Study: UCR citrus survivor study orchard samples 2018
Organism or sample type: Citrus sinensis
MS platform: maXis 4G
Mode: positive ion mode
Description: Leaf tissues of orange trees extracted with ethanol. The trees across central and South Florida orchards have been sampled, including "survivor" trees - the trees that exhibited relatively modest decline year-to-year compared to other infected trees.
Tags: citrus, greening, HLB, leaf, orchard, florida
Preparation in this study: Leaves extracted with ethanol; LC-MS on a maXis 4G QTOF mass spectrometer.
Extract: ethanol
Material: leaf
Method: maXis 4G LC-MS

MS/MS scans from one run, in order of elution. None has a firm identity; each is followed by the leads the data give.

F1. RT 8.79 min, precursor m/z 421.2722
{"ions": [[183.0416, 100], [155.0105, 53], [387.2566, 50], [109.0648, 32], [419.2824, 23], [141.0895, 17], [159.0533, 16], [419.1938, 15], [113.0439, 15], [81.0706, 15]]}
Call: Best ion formula, uncertain: C21H42O6P+. A better scan would help confirm this.
Possible structures for C21H41O6P [M+H]+ (probability): CCCCCCCCCCCCCCCC(=O)OC=CCOP(=O)(O)OCC: 0.15; CCCCCCCC=CCCCCCCCCC1OCC(COP(=O)(O)O)O1: 0.09; CPA(18:0/0:0), CCCCCCCCCCCCCCCCCC(=O)OCC1COP(=O)(O)O1: 0.08; CCCCCCCCC=CCCCCCCCC1OCC(COP(=O)(O)O)O1: 0.05; not listed: 0.63
Peak assignments: 81.0706 C6H9+; 109.0648 C7H9O+; 155.0105 C3H8O5P+; 183.0416 C5H12O5P+

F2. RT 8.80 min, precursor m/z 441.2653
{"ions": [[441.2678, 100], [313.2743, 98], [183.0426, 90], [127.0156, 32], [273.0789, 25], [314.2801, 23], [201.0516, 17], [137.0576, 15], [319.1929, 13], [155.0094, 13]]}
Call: No confident formula. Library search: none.

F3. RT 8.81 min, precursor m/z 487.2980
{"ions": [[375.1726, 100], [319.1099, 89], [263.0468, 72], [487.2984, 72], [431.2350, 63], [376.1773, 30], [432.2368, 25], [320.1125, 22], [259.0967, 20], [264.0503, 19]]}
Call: Tentatively CC(C)(C)c1cc2c(c(C(C)(C)C)c1)OP(=O)(O)Oc1c(cc(C(C)(C)C)cc1C(C)(C)C)C2 (C29H43O4P, [M+H]+). Likely class: Organic phosphoric acids and derivatives.
Possible structures for C29H43O4P [M+H]+ (probability): CC(C)(C)c1cc2c(c(C(C)(C)C)c1)OP(=O)(O)Oc1c(cc(C(C)(C)C)cc1C(C)(C)C)C2: 0.53; COP1(=O)Oc2c(cc(C(C)(C)C)cc2C(C)(C)C)-c2cc(C(C)(C)C)cc(C(C)(C)C)c2O1: 0.03; CC(C)(C)c1cc(C(C)(C)C)c2cc1Cc1cc(c(C(C)(C)C)cc1C(C)(C)C)OP(=O)(O)O2: 0.03; not listed: 0.41
Peak assignments: 263.0468 C13H12O4P+; 319.1099 C17H20O4P+; 375.1726 C21H28O4P+; 431.2350 C25H36O4P+ (C4H8 lost); 487.2984 C29H44O4P+ (precursor)

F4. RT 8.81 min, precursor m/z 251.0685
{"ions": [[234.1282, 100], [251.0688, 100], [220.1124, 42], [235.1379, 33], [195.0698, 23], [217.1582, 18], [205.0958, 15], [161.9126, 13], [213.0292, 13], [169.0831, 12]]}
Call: Best ion formula, uncertain: C14H12NaO3+. A better scan would help confirm this.

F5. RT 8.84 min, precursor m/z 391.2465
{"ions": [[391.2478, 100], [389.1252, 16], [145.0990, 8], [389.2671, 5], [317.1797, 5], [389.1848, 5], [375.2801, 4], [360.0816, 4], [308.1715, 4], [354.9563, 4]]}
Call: No confident formula. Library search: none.

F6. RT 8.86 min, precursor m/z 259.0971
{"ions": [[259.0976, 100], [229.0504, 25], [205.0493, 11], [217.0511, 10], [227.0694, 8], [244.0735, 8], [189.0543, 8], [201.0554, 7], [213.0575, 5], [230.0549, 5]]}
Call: Ion C15H15O4+, likely [M+H]+ of C15H14O4; structure open. Likely class: Coumarins and derivatives.
Possible structures for C15H14O4 [M+H]+ (probability): Xanthoxyletin, COc1c2c(cc3oc(=O)ccc13)OC(C)(C)C=C2: 0.24; 5-Methoxyseselin, COc1cc2c(c3oc(=O)ccc13)C=CC(C)(C)O2: 0.07; not listed: 0.69
Peak assignments: 189.0543 C11H9O3+ (C4H6O lost); 201.0554 C12H9O3+ (C3H6O lost); 205.0493 C11H9O4+ (C4H6 lost); 227.0694 C14H11O3+ (CH4O lost); 229.0504 C13H9O4+ (C2H6 lost); 244.0735 C14H12O4+•; 259.0976 C15H15O4+ (precursor)

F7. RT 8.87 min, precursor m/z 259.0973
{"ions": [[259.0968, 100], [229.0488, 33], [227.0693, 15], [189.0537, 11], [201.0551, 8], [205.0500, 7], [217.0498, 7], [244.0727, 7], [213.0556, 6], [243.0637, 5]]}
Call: Ion C15H15O4+, likely [M+H]+ of C15H14O4; structure open. Likely class: Coumarins and derivatives.
Possible structures for C15H14O4 [M+H]+ (probability): Xanthoxyletin, COc1c2c(cc3oc(=O)ccc13)OC(C)(C)C=C2: 0.24; 5-Methoxyseselin, COc1cc2c(c3oc(=O)ccc13)C=CC(C)(C)O2: 0.07; not listed: 0.69
Peak assignments: 189.0537 C11H9O3+ (C4H6O lost); 201.0551 C12H9O3+ (C3H6O lost); 205.0500 C11H9O4+ (C4H6 lost); 213.0556 C13H9O3+ (C2H6O lost); 217.0498 C12H9O4+ (C3H6 lost); 227.0693 C14H11O3+ (CH4O lost); 229.0488 C13H9O4+ (C2H6 lost); 244.0727 C14H12O4+•; 259.0968 C15H15O4+ (precursor)

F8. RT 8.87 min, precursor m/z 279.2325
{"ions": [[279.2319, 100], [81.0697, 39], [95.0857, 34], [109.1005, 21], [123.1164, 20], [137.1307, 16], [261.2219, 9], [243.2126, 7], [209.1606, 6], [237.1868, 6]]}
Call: Ion C18H31O2+, likely [M+H]+ of C18H30O2; structure open. A better scan would help confirm this.
Peak assignments: 81.0697 C6H9+; 95.0857 C7H11+; 109.1005 C8H13+; 123.1164 C9H15+; 261.2219 C18H29O+ (H2O lost); 279.2319 C18H31O2+ (precursor)

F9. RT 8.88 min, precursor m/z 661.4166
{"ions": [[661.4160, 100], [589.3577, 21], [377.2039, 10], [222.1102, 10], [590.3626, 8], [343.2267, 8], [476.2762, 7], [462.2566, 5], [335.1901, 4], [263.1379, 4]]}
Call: No confident formula. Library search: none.

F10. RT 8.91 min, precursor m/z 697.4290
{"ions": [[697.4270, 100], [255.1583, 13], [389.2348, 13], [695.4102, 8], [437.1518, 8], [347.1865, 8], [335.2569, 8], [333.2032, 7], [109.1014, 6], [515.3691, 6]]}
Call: Best ion formula, uncertain: C39H62NaO9+.

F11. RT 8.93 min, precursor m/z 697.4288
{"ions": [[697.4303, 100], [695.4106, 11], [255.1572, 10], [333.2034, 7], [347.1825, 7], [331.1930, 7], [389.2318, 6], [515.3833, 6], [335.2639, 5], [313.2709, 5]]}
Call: Best ion formula, uncertain: C39H62NaO9+. A better scan would help confirm this.

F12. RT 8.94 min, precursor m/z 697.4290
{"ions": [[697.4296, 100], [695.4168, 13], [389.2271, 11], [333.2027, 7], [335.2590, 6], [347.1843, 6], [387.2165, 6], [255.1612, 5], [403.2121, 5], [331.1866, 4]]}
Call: Best ion formula, uncertain: C39H62NaO9+. A better scan would help confirm this.

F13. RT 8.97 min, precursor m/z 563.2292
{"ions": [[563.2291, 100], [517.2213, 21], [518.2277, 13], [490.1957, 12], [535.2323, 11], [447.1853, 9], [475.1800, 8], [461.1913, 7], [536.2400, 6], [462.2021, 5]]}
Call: Best ion formula, uncertain: C33H31N4O5+. A better scan would help confirm this.

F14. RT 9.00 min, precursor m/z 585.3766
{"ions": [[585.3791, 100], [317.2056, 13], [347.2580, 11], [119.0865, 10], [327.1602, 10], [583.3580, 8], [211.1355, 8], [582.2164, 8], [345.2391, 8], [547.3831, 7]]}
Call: Best ion formula, uncertain: C33H54NaO7+. A better scan would help confirm this.

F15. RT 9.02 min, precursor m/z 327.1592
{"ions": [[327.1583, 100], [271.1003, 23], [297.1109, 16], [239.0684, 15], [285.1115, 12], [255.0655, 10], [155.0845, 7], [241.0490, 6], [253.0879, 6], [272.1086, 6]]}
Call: The ion is C20H23O4+. A better scan would help confirm this.

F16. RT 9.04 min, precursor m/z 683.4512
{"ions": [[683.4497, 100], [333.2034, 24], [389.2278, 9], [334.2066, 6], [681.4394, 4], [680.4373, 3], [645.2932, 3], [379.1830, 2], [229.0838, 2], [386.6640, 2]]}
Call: Best ion formula, uncertain: C39H64NaO8+. A better scan would help confirm this.

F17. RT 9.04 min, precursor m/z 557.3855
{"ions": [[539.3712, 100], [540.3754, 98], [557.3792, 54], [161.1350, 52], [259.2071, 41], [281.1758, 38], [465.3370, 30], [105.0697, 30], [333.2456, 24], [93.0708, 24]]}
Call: Fragments with one fitting formula: 105.0697 C8H9+. No confident formula. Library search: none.

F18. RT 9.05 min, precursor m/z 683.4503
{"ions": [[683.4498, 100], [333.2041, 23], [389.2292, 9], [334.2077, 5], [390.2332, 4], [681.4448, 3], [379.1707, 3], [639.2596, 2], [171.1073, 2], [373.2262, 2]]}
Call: Best ion formula, uncertain: C39H64NaO8+.
Peak assignments: 333.2041 C18H30NaO4+; 389.2292 C21H34NaO5+; 683.4498 C39H64NaO8+ (precursor)

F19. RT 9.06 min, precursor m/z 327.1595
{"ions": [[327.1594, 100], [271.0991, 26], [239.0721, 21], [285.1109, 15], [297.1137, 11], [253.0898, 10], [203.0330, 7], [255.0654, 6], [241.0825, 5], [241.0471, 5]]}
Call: The ion is C20H23O4+. A better scan would help confirm this.

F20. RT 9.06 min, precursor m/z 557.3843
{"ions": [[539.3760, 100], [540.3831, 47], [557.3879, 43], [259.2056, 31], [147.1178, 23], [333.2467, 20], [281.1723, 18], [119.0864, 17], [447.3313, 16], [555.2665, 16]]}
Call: The ion is C34H53O6+. A better scan would help confirm this.

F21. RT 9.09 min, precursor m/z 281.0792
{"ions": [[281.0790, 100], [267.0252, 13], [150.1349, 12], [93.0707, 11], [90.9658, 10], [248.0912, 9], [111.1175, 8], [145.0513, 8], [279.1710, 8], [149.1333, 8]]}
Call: Best ion formula, uncertain: C15H14NaO4+. A better scan would help confirm this.

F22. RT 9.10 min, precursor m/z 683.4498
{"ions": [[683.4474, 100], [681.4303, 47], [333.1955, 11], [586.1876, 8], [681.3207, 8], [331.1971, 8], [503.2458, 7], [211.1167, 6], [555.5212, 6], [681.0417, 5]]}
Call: Best ion formula, uncertain: C39H64NaO8+. A better scan would help confirm this.

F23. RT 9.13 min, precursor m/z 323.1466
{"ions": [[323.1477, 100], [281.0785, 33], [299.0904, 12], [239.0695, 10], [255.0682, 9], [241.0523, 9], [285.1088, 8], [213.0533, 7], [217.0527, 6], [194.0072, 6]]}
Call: No confident formula. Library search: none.

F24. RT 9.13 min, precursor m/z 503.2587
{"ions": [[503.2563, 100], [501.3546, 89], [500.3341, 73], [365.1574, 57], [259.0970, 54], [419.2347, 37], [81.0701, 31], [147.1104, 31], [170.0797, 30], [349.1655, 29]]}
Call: Fragments with one fitting formula: 81.0701 C6H9+. No confident formula. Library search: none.

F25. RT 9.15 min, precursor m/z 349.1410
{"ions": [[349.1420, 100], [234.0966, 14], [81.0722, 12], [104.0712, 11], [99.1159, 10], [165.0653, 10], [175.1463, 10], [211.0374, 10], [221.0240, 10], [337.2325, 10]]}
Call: Best ion formula, uncertain: C20H22NaO4+. A better scan would help confirm this.

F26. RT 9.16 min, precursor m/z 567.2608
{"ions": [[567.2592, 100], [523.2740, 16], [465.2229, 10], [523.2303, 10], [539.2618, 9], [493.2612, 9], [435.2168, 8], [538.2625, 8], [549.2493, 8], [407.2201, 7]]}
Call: Best ion formula, uncertain: C33H35N4O5+.

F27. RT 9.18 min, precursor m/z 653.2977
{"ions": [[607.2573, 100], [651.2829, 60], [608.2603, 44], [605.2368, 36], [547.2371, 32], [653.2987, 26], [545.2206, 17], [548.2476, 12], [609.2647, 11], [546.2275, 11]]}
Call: Best ion formula, uncertain: C37H41N4O7+.

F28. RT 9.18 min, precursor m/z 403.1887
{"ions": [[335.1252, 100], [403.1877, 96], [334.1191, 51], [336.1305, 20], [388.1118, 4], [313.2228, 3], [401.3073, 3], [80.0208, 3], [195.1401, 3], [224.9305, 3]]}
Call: Ion C24H28NaO4+, likely [M+Na]+ of C24H28O4; structure open. A better scan would help confirm this.
Peak assignments: 335.1252 C19H20NaO4+ (C5H8 lost); 403.1877 C24H28NaO4+ (precursor)

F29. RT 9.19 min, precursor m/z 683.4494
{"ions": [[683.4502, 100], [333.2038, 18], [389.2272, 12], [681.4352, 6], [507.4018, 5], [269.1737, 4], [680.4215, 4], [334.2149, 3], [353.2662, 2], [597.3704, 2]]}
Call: Best ion formula, uncertain: C39H64NaO8+.
Peak assignments: 269.1737 C15H25O4+; 333.2038 C18H30NaO4+; 334.2149 C20H30O4+•; 353.2662 C19H38NaO4+; 507.4018 C29H56NaO5+; 683.4502 C39H64NaO8+ (precursor)

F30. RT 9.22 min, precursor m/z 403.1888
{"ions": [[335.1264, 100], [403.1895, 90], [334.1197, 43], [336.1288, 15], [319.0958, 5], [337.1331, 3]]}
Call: Ion C24H28NaO4+, likely [M+Na]+ of C24H28O4; structure open. A better scan would help confirm this.
Peak assignments: 335.1264 C19H20NaO4+ (C5H8 lost); 403.1895 C24H28NaO4+ (precursor)

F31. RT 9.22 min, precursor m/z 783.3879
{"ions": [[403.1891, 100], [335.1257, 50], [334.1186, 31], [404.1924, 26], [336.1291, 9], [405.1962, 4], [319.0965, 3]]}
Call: Best ion formula, uncertain: C48H56NaO8+. Likely class: Coumarins and derivatives.
Peak assignments: 335.1257 C19H20NaO4+

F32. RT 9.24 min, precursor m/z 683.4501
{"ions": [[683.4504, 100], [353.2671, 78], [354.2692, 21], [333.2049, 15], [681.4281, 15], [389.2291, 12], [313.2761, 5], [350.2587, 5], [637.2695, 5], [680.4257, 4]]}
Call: Ion C39H64NaO8+, likely [M+Na]+ of C39H64O8; structure open.
Peak assignments: 353.2671 C19H38NaO4+; 389.2291 C21H34NaO5+; 683.4504 C39H64NaO8+ (precursor)

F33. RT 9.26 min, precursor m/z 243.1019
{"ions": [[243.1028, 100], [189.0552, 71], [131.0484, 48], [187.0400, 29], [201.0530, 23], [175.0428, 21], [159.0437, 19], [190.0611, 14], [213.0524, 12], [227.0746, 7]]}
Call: Ion C15H15O3+, likely [M+H]+ of C15H14O3; structure open. A better scan would help confirm this.
Peak assignments: 131.0484 C9H7O+; 159.0437 C10H7O2+ (C5H8O lost); 189.0552 C11H9O3+ (C4H6 lost); 243.1028 C15H15O3+ (precursor)

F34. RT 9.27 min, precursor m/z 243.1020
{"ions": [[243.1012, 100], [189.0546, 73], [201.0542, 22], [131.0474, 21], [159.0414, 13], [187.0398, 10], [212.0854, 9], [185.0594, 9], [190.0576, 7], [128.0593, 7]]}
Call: The ion is C15H15O3+. A better scan would help confirm this.
Possible structures for C15H16O4 [M+H-H2O]+ (probability): Auraptenol, C=C(C)C(O)Cc1c(OC)ccc2ccc(=O)oc12: 0.19; Micromarin F, COc1ccc2ccc(=O)oc2c1CC=C(C)CO: 0.05; not listed: 0.76
Peak assignments: 185.0594 C12H9O2+ (C3H6O lost); 187.0398 C11H7O3+ (C4H8 lost); 189.0546 C11H9O3+ (C4H6 lost); 201.0542 C12H9O3+ (C3H6 lost); 243.1012 C15H15O3+ (precursor)
